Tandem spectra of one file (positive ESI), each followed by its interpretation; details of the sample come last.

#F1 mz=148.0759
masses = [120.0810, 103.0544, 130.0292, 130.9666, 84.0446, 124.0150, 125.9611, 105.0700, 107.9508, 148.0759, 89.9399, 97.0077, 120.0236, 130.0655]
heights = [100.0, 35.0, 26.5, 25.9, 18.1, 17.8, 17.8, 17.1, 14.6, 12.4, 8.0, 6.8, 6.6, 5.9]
ion = ["C8H10N+", "C8H7+", "", "", "C4H6NO+", "", "", "C8H9+", "", "C9H10NO+ precursor", "", "", "", "C9H8N+"]
Interpretation: [M+H-H2O]+ of C9H11NO2; best candidate, uncertain: Phenylalanine, NC(Cc1ccccc1)C(=O)O. Another ion of the same compound would help confirm this. Eluted at 152 s.

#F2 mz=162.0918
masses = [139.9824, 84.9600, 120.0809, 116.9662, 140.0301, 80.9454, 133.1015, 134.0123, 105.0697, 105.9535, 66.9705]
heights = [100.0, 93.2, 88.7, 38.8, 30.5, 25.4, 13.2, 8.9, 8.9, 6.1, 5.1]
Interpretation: Tentative composition C10H12NO+. Some main peaks are unassigned, so the spectrum may be mixed. Eluted at 163 s.

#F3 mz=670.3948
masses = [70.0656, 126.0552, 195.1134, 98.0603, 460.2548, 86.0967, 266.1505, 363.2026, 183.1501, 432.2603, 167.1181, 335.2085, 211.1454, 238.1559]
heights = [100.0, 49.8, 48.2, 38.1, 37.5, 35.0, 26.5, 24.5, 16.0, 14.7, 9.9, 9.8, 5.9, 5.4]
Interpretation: Small ions: 167.1181 C9H15N2O+, 126.0552 C6H8NO2+, 98.0603 C5H8NO+, 86.0967 C5H12N+, 70.0656 C4H8N+. Possible markers: 86.0967 (leucine or isoleucine immonium), 70.0656 (proline immonium). Eluted at 174 s.

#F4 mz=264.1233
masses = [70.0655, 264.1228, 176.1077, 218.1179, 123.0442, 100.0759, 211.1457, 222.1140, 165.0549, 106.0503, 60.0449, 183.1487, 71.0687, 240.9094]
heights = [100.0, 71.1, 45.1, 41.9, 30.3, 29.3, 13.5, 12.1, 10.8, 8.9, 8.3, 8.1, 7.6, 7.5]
ion = ["C4H8N+", "C14H18NO4+ precursor", "C11H14NO+", "C13H16NO2+", "C7H7O2+", "C5H10NO+", "", "", "C9H9O3+", "C3H8NO3+", "C2H6NO+", "", "", ""]
Interpretation: Tentative composition C14H18NO4+. A better scan would help confirm this. Eluted at 193 s.

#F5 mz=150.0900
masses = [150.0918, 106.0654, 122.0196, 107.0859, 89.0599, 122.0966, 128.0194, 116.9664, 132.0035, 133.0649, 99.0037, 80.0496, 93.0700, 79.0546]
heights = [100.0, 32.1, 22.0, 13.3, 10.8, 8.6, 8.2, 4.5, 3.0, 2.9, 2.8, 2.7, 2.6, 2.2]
ion = ["C9H12NO+ precursor", "C7H8N+", "", "C8H11+", "", "C8H12N+", "", "", "", "C9H9O+", "", "C5H6N+", "C7H9+", "C6H7+"]
Interpretation: C9H12NO+; most likely C9H11NO as [M+H]+. No structure assigned. Eluted at 194 s.

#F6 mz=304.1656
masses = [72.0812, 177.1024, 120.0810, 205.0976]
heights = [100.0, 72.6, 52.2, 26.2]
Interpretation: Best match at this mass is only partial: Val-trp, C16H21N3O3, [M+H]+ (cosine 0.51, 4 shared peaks). Tentative formulas, best first: C16H22N3O3+ (score 0.69, explains 72%). The first would be C16H21N3O3 as [M+H]+. Assuming C16H22N3O3+: main product ions: 205.0976 C11H13N2O2+, 177.1024 C10H13N2O+, 120.0810 C8H10N+, 72.0812 C4H10N+. Eluted at 199 s.

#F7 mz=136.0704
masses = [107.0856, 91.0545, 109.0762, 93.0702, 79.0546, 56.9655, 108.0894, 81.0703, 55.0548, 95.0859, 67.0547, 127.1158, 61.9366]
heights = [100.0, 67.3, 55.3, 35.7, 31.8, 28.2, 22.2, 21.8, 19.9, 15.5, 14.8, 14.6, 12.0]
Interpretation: Not annotated. Eluted at 203 s.

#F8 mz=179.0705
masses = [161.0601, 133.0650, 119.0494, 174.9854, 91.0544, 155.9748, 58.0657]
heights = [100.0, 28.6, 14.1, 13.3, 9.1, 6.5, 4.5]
ion = ["C10H9O2+", "C9H9O+", "C8H7O+", "", "C7H7+", "", ""]
Interpretation: [M+H]+ of C10H10O3; best candidate, uncertain: 4-Methoxycinnamic acid, COc1ccc(C=CC(=O)O)cc1. Eluted at 233 s.
Chance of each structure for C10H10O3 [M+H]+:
  4-Methoxycinnamic acid, COc1ccc(C=CC(=O)O)cc1, p=65%
  other, p=35%

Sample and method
Species: Homo sapiens
Instrument: Q Exactive
Preparation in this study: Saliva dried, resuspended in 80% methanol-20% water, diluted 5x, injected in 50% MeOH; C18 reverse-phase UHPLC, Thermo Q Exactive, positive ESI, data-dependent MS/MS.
Time: waking
Material: saliva
Extract: 80% methanol
Study: SEED - Saliva Dataset
